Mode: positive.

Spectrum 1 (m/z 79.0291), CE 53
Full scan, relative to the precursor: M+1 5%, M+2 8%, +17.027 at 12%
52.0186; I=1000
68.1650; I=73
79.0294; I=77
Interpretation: Likely formula C4H2N2 ([M+H]+, ion C4H3N2+). A better scan would help confirm this. Estimated probability 0.78. It comes off at 1931 s.
Peak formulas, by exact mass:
- 52.0186 C3H2N+ (HCN lost)
- 79.0294 C4H3N2+ precursor

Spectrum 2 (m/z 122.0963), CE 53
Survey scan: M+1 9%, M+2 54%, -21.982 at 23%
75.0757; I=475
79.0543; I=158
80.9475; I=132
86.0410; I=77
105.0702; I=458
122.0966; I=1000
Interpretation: The ion is C8H12N+. It comes off at 1931 s.

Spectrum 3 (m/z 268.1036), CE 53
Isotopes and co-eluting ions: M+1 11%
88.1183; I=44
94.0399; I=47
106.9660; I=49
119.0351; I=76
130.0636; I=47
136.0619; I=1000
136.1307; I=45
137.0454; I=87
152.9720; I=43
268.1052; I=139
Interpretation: Likely Adenosine, Nc1ncnc2c1ncn2C1OC(CO)C(O)C1O (C10H13N5O4, [M+H]+). Class: Purine nucleosides. Estimated probability 0.83. It comes off at 1931 s.
Peak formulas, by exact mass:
- 94.0399 C4H4N3+ (C6H10N2O4 lost)
- 119.0351 C5H3N4+ (C5H11NO4 lost)
- 136.0619 C5H6N5+ protonated adenine
- 137.0454 C5H5N4O+ (C5H9NO3 lost)
- 268.1052 C10H14N5O4+ precursor
Possible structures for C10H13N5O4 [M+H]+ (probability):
- Adenosine, Nc1ncnc2c1ncn2C1OC(CO)C(O)C1O 0.83
- other 0.17

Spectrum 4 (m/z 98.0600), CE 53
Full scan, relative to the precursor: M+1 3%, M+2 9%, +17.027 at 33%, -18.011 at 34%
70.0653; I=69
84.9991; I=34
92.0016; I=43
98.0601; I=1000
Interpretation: Ion formula probably C5H8NO+. It comes off at 1931 s.

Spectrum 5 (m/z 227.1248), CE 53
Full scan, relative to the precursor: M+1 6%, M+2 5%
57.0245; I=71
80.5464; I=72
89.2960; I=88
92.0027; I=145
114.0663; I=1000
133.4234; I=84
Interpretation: The ion is C8H15N6O2+. A better scan would help confirm this. Estimated probability 0.96. It comes off at 1931 s.
Peak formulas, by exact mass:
- 114.0663 C4H8N3O+ (C4H7N3O lost)

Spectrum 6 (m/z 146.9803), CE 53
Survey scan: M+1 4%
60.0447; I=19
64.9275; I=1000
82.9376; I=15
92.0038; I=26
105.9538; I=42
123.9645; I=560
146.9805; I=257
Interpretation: Likely inorganic or metal-containing ion. Estimated probability 0.80. It comes off at 1934 s.

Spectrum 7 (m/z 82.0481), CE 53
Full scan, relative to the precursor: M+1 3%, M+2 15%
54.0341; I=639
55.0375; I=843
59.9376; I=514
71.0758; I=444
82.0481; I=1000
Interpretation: The ion is C4H5N2+. What was isolated is the M+1 isotope of that ion. It comes off at 1934 s.

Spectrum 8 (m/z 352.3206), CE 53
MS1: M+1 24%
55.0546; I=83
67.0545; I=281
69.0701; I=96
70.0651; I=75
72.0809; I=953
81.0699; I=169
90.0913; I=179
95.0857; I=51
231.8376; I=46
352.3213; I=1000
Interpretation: [M+H]+ of C22H41NO2; a weak lead is 2-(dimethylamino)ethyl (9Z,12Z)-octadeca-9,12-dienoate, CCCCCC=CCC=CCCCCCCCC(=O)OCCN(C)C or something close to it. Class: Fatty Acyls. Estimated probability 0.55. It comes off at 1934 s.
Peak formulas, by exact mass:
- 55.0546 C4H7+
- 67.0545 C5H7+
- 69.0701 C5H9+
- 70.0651 C4H8N+
- 72.0809 C4H10N+
- 81.0699 C6H9+
- 90.0913 C4H12NO+
- 95.0857 C7H11+
- 352.3213 C22H42NO2+ precursor
Possible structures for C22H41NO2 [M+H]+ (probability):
- 2-(dimethylamino)ethyl (9Z,12Z)-octadeca-9,12-dienoate, CCCCCC=CCC=CCCCCCCCC(=O)OCCN(C)C 0.55
- N-(1-hydroxybutan-2-yl)octadeca-9,12-dienamide, CCCCCC=CCC=CCCCCCCCC(=O)NC(CC)CO 0.05
- other 0.40

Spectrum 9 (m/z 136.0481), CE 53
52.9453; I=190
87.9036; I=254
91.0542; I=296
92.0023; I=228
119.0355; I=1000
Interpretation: The ion is C4H7N3NaO+. Another ion of the same compound would help confirm this. The spectrum may be mixed. It comes off at 1934 s.

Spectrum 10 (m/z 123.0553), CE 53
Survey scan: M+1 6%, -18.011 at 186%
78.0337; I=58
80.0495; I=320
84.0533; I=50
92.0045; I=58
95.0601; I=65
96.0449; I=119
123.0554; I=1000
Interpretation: Tentatively Nicotinamide, NC(=O)c1cccnc1 (C6H6N2O, [M+H]+). Class: Pyridines and derivatives. Estimated probability 0.61. It comes off at 1937 s.
Peak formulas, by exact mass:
- 78.0337 C5H4N+ (CH3NO lost)
- 80.0495 C5H6N+ (HNCO lost)
- 95.0601 C5H7N2+ (CO lost)
- 96.0449 C5H6NO+ (HCN lost)
- 123.0554 C6H7N2O+ precursor
Possible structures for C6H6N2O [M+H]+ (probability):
- Nicotinamide, NC(=O)c1cccnc1 0.61
- other 0.39

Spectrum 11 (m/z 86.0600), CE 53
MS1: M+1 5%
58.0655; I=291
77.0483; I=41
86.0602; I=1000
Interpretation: Likely formula C4H7NO ([M+H]+, ion C4H8NO+). A better scan would help confirm this. Estimated probability 0.83. It comes off at 1937 s.
Peak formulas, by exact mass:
- 58.0655 C3H8N+ (CO lost)
- 86.0602 C4H8NO+ precursor

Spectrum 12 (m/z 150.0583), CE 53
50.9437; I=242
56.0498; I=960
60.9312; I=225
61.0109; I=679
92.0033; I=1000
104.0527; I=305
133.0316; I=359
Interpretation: Neutral losses: NH3 to 133.0316, CH2O2 to 104.0527. Fragments with one fitting formula: 56.0498 C3H6N+. It comes off at 1938 s.

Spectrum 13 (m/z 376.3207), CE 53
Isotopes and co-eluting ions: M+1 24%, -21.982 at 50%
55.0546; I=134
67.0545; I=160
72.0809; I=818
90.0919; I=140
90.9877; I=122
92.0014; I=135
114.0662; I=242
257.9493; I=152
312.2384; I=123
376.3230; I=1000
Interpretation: Ion formula probably C24H42NO2+. Estimated probability 0.75. It comes off at 1938 s.
Peak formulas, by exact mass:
- 55.0546 C4H7+
- 67.0545 C5H7+
- 72.0809 C4H10N+
- 90.0919 C4H12NO+
- 376.3230 C24H42NO2+ precursor
Possible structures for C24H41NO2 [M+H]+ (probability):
- N-(4-hydroxybutyl)icosa-5,8,11,14-tetraenamide, CCCCCC=CCC=CCC=CCC=CCCCC(=O)NCCCCO 0.13
- N-Ethyl N-(2-hydroxy-ethyl) arachidonoyl amine, CCCCCC=CCC=CCC=CCC=CCCCC(=O)N(CC)CCO 0.05
- other 0.82

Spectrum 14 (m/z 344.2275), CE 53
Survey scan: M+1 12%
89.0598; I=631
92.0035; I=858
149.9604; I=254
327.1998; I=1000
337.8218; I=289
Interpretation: Ion formula probably C14H34NO8+. It comes off at 1938 s.

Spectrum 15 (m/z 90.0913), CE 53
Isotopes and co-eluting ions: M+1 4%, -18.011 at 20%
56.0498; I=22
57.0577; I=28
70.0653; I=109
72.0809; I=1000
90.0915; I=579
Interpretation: Likely Dimethylethanolamine, CN(C)CCO (C4H11NO, [M+H]+). Class: Organonitrogen compounds. Estimated probability 0.77. It comes off at 1940 s.
Peak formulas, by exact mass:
- 72.0809 C4H10N+ (H2O lost)
- 90.0915 C4H12NO+ precursor
Possible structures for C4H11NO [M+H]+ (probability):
- Dimethylethanolamine, CN(C)CCO 0.77
- other 0.23

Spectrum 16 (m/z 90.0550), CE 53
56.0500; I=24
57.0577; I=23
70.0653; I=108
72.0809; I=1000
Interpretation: The ion is C3H8NO2+. Some main peaks are unassigned, so the spectrum may be mixed. The spectrum may be mixed. It comes off at 1940 s.

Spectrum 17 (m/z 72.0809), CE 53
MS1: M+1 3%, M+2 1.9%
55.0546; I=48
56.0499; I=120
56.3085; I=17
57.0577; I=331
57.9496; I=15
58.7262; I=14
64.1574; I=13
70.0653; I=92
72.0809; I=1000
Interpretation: The ion is C4H10N+. Estimated probability 1.00. It comes off at 1940 s.
Peak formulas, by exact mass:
- 55.0546 C4H7+ (NH3 lost)
- 56.0499 C3H6N+ (CH4 lost)
- 72.0809 C4H10N+ precursor

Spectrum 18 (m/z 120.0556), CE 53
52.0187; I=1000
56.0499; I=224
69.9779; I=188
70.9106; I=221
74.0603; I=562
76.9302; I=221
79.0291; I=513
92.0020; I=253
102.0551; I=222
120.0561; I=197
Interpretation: The ion is C6H6N3+. A better scan would help confirm this. The spectrum may be mixed. It comes off at 1941 s.

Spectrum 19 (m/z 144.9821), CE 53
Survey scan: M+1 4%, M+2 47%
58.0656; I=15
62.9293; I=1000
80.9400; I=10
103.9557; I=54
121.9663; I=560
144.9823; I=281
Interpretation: Likely inorganic or metal-containing ion. Estimated probability 0.80. It comes off at 1943 s.

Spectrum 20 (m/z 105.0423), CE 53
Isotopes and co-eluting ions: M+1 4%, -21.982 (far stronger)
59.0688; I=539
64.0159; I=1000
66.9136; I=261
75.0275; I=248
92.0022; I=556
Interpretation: Ion formula probably C4H6N2Na+. It comes off at 1944 s.

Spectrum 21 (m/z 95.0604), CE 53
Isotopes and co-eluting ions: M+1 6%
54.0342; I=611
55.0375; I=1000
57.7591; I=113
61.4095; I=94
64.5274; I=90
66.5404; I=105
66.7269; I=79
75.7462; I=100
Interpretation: The ion is C5H7N2+. Some main peaks are unassigned, so the spectrum may be mixed. It comes off at 1944 s.

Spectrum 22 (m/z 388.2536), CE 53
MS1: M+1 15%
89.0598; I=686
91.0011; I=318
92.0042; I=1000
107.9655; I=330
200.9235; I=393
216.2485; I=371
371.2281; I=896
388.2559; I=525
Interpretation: Ion formula probably C16H38NO9+. A better scan would help confirm this. It comes off at 1944 s.

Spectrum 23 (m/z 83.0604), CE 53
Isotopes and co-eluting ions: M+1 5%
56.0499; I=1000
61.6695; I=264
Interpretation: Likely formula C4H6N2 ([M+H]+, ion C4H7N2+). A better scan would help confirm this. Estimated probability 0.72. It comes off at 1947 s.
Peak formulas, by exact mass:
- 56.0499 C3H6N+ (HCN lost)
Possible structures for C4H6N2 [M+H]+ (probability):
- Fomepizole, Cc1cn[nH]c1 0.33
- 1-Methylimidazole, Cn1ccnc1 0.07
- 4-methylimidazole, Cc1cnc[nH]1 0.03
- other 0.57

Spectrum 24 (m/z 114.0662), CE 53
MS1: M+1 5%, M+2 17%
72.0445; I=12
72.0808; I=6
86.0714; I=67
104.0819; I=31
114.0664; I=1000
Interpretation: Likely Creatinine, CN1CC(=O)NC1=N (C4H7N3O, [M+H]+). Estimated probability 0.71. It comes off at 1950 s.
Peak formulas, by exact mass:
- 72.0445 C3H6NO+ (CH2N2 lost)
- 86.0714 C3H8N3+ (CO lost)
- 114.0664 C4H8N3O+ precursor
Possible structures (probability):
- Creatinine, CN1CC(=O)NC1=N as [M+H]+ 0.71
- Creatine, CN(CC(=O)O)C(=N)N as [M+H-H2O]+ 0.05
- other 0.24

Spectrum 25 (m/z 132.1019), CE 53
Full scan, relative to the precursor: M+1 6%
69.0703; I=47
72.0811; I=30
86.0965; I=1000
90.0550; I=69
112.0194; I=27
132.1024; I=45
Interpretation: [M+H]+ of C6H13NO2; a weak lead is Leucine, CC(C)CC(N)C(=O)O or something close to it. Class: Carboxylic acids and derivatives. Estimated probability 0.55. It comes off at 1950 s.
Peak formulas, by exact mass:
- 69.0703 C5H9+ (CH5NO2 lost)
- 86.0965 C5H12N+ (CH2O2 lost)
- 90.0550 C3H8NO2+ (C3H6 lost)
- 132.1024 C6H14NO2+ precursor
Possible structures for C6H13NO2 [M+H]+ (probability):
- Leucine, CC(C)CC(N)C(=O)O 0.39
- Isoleucine, CCC(C)C(N)C(=O)O 0.10
- other 0.51

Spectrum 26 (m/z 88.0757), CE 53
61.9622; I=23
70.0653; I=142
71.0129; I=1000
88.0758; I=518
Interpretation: Likely formula C4H9NO ([M+H]+, ion C4H10NO+). Some main peaks are unassigned, so the spectrum may be mixed. The spectrum may be mixed. It comes off at 1950 s.

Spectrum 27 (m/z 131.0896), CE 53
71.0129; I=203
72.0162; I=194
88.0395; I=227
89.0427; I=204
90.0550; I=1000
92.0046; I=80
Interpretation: Likely formula C6H11NO2 ([M+H]+, ion C6H12NO2+). What was isolated is the M+1 isotope of that ion. Estimated probability 0.89. The spectrum may be mixed. It comes off at 1951 s.

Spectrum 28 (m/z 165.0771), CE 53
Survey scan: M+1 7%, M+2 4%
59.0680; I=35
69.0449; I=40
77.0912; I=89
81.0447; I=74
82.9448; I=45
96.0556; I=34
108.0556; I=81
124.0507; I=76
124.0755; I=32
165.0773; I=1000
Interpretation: Ion formula probably C7H9N4O+. Class: Imidazopyrimidines. Estimated probability 0.84. It comes off at 1953 s.
Peak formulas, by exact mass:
- 69.0449 C3H5N2+ (C4H4N2O lost)
- 81.0447 C4H5N2+ (C3H4N2O lost)
- 96.0556 C4H6N3+ (C3H3NO lost)
- 108.0556 C5H6N3+ (C2H3NO lost)
- 124.0507 C5H6N3O+ (C2H3N lost)
- 124.0755 C5H8N4+•
- 165.0773 C7H9N4O+ precursor

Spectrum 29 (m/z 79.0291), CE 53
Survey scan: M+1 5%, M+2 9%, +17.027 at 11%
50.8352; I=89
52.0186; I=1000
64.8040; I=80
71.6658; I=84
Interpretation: Likely formula C4H2N2 ([M+H]+, ion C4H3N2+). A better scan would help confirm this. Estimated probability 0.89. It comes off at 1953 s.
Peak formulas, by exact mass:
- 52.0186 C3H2N+ (HCN lost)
Possible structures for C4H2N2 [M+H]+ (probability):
- fumaronitrile, N#CC=CC#N 0.30
- other 0.70

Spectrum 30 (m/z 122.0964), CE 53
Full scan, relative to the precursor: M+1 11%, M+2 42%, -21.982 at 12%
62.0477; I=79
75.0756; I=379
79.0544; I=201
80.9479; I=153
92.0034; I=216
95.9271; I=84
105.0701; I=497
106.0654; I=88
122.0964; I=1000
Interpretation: Tentatively Phenethylamine, NCCc1ccccc1 (C8H11N, [M+H]+). It comes off at 1954 s.

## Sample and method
Sample origin: Mus musculus
Instrument: Thermo Q Exactive Orbitrap
Study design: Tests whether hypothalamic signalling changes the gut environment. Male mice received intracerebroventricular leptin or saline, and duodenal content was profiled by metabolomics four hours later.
Run details: treatment: vehicle (saline); material: duodenum intestinal content; time: 4 h after injection; chromatography: HILIC; Merck SeQuant ZIC-HILIC (150 x 2.1 mm, 5 µm); sample source: Intestinal content
Project: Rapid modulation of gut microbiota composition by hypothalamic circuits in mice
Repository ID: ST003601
